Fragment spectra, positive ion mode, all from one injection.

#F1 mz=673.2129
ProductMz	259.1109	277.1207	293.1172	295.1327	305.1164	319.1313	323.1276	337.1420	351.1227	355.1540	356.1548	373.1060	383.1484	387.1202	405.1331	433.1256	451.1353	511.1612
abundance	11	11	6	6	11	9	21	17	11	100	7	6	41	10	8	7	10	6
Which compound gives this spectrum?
Not annotated. tR 208 s.

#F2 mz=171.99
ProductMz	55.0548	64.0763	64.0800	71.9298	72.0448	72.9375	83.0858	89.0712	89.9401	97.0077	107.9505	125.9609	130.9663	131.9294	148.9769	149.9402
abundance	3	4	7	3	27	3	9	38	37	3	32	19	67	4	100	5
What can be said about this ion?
Likely inorganic or metal-containing ion. tR 208 s.

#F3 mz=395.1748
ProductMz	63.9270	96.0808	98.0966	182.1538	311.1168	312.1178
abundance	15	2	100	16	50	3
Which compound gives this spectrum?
Low-mass fragments fit 98.0966 C6H12N+. tR 208 s.

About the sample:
Source: Euphorbiaceae
Acquired on: Q-Exactive Plus
Preparation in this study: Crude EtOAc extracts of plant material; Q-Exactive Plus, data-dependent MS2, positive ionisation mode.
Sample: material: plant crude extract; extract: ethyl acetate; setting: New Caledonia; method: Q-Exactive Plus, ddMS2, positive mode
Title: New Caledonian Euphorbiaceae part1
Keywords: euphorbiaceae, new-caledonia
